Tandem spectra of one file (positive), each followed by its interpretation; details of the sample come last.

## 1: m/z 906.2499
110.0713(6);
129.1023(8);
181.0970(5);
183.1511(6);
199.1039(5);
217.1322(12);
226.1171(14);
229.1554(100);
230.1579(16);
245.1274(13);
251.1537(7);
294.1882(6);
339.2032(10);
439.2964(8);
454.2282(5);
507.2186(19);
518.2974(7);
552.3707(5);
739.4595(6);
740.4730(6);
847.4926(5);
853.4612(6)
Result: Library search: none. Formula: undetermined. Low-mass fragments fit 129.1023 C6H13N2O+, 110.0713 C5H8N3+. Observed at 290 s.

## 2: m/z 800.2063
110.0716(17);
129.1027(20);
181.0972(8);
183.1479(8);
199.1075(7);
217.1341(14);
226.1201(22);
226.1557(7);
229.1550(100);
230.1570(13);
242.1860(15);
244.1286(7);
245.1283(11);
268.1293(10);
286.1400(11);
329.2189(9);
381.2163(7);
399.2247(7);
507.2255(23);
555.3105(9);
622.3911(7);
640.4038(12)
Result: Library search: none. Formula: undetermined. Low-mass fragments fit 129.1027 C6H13N2O+. Observed at 291 s.

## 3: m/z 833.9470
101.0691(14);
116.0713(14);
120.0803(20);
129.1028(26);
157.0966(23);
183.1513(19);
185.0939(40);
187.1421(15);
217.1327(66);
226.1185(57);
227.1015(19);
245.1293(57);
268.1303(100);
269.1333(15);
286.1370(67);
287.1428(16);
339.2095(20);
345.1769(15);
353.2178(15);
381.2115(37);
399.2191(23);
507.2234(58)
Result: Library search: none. Formula: undetermined. Low-mass fragments fit 129.1028 C6H13N2O+, 120.0803 C8H10N+, 116.0713 C5H10NO2+. Often a marker: 120.0803 (phenylalanine immonium); isomers are possible. Observed at 301 s.

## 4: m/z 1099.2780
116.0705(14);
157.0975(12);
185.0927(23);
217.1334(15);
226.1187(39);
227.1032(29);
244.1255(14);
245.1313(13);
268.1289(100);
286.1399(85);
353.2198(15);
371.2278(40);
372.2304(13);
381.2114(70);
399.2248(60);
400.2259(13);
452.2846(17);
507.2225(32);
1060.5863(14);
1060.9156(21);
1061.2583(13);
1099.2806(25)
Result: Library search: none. Formula: undetermined. Low-mass fragments fit 157.0975 C7H13N2O2+, 116.0705 C5H10NO2+. Observed at 302 s.

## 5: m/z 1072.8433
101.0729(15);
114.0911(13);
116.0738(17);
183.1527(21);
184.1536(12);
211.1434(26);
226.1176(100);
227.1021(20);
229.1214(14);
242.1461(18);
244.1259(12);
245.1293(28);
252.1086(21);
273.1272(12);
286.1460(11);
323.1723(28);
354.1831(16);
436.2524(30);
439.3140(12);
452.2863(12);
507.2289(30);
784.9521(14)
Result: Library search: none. Formula: undetermined. Observed at 307 s.

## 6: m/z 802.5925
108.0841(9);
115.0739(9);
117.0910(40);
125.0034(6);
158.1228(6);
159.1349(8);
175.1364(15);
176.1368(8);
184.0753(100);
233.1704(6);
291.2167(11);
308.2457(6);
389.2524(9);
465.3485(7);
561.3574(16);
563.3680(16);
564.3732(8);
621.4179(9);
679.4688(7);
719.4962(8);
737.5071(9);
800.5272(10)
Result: A weak lead: PC 36:2;O, C44H84NO9P, [M+H]+. Observed at 589 s.
Assigned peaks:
- 117.0910 C6H13O2+
- 175.1364 C12H17N+•
- 184.0753 C12H10NO+
- 291.2167 C15H31O5+
- 465.3485 C28H50O3P+
- 561.3574 C29H54O8P+
- 563.3680 C29H56O8P+

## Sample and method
Species: Homo sapiens
Mass spectrometer: maXis
This injection: method: positive ESI, C18 RP-UPLC, maXis Impact, 5 uL injection; clinical group: healthy; material: breast milk; extract: methanol-water (4:1)
